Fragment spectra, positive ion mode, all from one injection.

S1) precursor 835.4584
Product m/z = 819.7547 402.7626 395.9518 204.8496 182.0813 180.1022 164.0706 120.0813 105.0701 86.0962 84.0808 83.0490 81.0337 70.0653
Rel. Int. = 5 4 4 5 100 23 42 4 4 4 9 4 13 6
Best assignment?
Low-mass fragments fit 84.0808 C5H10N+, 81.0337 C5H5O+, 70.0653 C4H8N+. tR 209 s.

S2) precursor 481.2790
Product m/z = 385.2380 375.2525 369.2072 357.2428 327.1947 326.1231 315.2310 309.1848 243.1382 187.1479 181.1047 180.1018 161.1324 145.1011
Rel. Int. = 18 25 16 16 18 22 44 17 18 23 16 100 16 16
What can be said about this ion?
Low-mass fragments fit 161.1324 C12H17+, 145.1011 C11H13+. tR 211 s.

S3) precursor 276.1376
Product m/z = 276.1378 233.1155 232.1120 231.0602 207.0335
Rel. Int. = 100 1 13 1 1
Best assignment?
Ion formula probably C19H18NO+. Confidence 0.54. tR 214 s.
Peaks: 276.1378: C19H18NO+ (precursor); 232.1120: C17H14N+ loss of C2H4O

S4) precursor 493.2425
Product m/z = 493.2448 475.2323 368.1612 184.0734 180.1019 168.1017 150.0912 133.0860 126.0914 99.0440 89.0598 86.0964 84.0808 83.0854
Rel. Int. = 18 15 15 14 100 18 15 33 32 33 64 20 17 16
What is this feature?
Neutral losses: H2O to 475.2323. Low-mass fragments fit 133.0860 C6H13O3+, 126.0914 C7H12NO+, 99.0440 C5H7O2+, 89.0598 C4H9O2+, 86.0964 C5H12N+, 84.0808 C5H10N+, 83.0854 C6H11+. tR 217 s.

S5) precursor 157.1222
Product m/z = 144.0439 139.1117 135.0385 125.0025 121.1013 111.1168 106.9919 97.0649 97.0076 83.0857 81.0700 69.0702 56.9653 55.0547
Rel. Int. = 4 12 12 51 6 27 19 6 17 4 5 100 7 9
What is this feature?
Likely formula C9H16O2 ([M+H]+, ion C9H17O2+). Likely class: Lactones. Confidence 0.88. tR 219 s.
Chance of each structure for C9H16O2 [M+H]+: Delta-nonalactone, CCCCC1CCCC(=O)O1, p=0.27; -Nonanolactone, CCCCCC1CCC(=O)O1, p=0.14; 3-Methyl-4-octanolide, CCCCC1OC(=O)CC1C, p=0.05; 4-Hydroxynonenal, CCCCCC(O)C=CC=O, p=0.03; not listed, p=0.51
Peaks: 139.1117: C9H15O+ loss of H2O; 121.1013: C9H13+ loss of 2 H2O; 111.1168: C8H15+ loss of CH2O2; 97.0649: C6H9O+ loss of C3H8O; 81.0700: C6H9+ loss of C3H8O2; 69.0702: C5H9+ loss of C4H8O2; 55.0547: C4H7+

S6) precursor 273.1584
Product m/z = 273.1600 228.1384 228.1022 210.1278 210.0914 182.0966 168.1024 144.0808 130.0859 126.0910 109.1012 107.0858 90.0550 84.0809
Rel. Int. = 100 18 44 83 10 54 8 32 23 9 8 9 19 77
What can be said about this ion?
Candidate ion formulas, none certain: C16H21N2O2+ (score 0.29, explains 100%). Neutral losses: CH3NO to 228.1384. Low-mass fragments fit 168.1024 C9H14NO2+, 144.0808 C10H10N+, 109.1012 C8H13+, 107.0858 C8H11+, 90.0550 C3H8NO2+, 84.0809 C5H10N+. tR 221 s.

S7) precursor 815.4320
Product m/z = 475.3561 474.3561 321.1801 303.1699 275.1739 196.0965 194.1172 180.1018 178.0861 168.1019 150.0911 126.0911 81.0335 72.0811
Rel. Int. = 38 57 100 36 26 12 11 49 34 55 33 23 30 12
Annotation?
Low-mass fragments fit 81.0335 C5H5O+, 72.0811 C4H10N+. tR 222 s.

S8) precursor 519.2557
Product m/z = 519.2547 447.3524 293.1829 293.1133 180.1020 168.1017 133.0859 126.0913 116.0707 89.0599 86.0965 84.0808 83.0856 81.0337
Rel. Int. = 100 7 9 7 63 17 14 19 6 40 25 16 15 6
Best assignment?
Low-mass fragments fit 133.0859 C6H13O3+, 126.0913 C7H12NO+, 116.0707 C5H10NO2+, 89.0599 C4H9O2+, 86.0965 C5H12N+, 84.0808 C5H10N+, 83.0856 C6H11+, 81.0337 C5H5O+. tR 224 s.

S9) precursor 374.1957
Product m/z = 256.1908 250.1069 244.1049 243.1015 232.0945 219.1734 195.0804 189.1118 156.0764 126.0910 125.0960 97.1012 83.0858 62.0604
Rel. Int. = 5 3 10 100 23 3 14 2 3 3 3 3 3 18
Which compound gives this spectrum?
Ion formula probably C21H28NO5+. Confidence 0.79. tR 226 s.
Peaks: 243.1015: C15H15O3+; 195.0804: C14H11O+; 62.0604: C2H8NO+

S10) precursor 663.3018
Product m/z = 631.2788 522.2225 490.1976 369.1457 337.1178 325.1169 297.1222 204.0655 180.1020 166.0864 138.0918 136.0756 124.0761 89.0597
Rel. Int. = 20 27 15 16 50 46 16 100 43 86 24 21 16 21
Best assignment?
Likely formula C35H42N4O9 ([M+H]+, ion C35H43N4O9+). Confidence 0.71. tR 227 s.
Chance of each structure for C35H42N4O9 [M+H]+: COC(=O)C1C(=O)c2c([nH]c(Cc3[nH]c(C=O)c(C)c3CCO)c2C)C1c1[nH]c(CC2NC(=O)C(CCO)=C2C)c(C)c1CCC(=O)O (in silico), p=0.13; CC(=O)CCc1c(C2c3[nH]c(Cc4[nH]c(C=O)c(C)c4CCO)c(C)c3C(=O)C2C(=O)O)[nH]c(CC2NC(=O)C(C(O)CO)=C2C)c1C, p=0.03; not listed, p=0.84
Peaks: 631.2788: C34H39N4O8+ loss of CH4O; 522.2225: C28H32N3O7+; 490.1976: C27H28N3O6+; 369.1457: C20H21N2O5+; 337.1178: C19H17N2O4+; 325.1169: C18H17N2O4+; 297.1222: C17H17N2O3+; 204.0655: C11H10NO3+; 180.1020: C10H14NO2+; 166.0864: C9H12NO2+; 138.0918: C8H12NO+; 136.0756: C8H10NO+; 124.0761: C7H10NO+

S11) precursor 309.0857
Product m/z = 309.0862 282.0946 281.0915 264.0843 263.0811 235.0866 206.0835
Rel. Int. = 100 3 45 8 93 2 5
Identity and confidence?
[M+H]+ of C17H12N2O4, probably Flazin, O=C(O)c1cc2c([nH]c3ccccc32)c(-c2ccc(CO)o2)n1. Confidence 0.75. tR 230 s.
Chance of each structure for C17H12N2O4 [M+H]+: Flazin, O=C(O)c1cc2c([nH]c3ccccc32)c(-c2ccc(CO)o2)n1, p=0.75; not listed, p=0.25
Peaks: 309.0862: C17H13N2O4+ (precursor); 281.0915: C16H13N2O3+ loss of CO; 263.0811: C16H11N2O2+ loss of CH2O2

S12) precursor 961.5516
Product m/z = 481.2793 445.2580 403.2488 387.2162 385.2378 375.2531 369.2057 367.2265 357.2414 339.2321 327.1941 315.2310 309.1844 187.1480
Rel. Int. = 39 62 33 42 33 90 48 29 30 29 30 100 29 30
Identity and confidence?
Unknown. tR 234 s.

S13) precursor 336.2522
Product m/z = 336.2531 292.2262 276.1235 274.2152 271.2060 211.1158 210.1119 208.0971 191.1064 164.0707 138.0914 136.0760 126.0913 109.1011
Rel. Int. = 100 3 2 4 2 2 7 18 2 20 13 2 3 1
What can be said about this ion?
Likely formula C20H33NO3 ([M+H]+, ion C20H34NO3+). Confidence 0.72. tR 238 s.
Peaks: 336.2531: C20H34NO3+ (precursor); 292.2262: C18H30NO2+ loss of C2H4O; 274.2152: C18H28NO+ loss of C2H6O2; 271.2060: C19H27O+ loss of CH7NO2; 210.1119: C11H16NO3+; 208.0971: C11H14NO3+; 191.1064: C12H15O2+; 164.0707: C9H10NO2+; 138.0914: C8H12NO+; 136.0760: C8H10NO+; 126.0913: C7H12NO+; 109.1011: C8H13+

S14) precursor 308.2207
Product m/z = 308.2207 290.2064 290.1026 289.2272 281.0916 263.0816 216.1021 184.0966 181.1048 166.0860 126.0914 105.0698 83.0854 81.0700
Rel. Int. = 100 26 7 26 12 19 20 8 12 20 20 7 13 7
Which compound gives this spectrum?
Composition C18H30NO3+; not identified further. A better scan would help confirm this. tR 238 s.

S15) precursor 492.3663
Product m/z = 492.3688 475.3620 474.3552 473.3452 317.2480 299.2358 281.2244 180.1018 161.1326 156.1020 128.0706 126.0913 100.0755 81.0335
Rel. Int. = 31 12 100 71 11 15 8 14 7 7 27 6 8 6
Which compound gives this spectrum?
Composition C29H50NO5+; not identified further. tR 239 s.

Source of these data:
Organism or sample type: Homo sapiens
Mass spectrometer: Q Exactive
Sample: treatment: stored dry (no buffer); material: stool; method: C18 RP UHPLC positive, Q Exactive
Project: Neurogerm Core buffer-stored samples.
MassIVE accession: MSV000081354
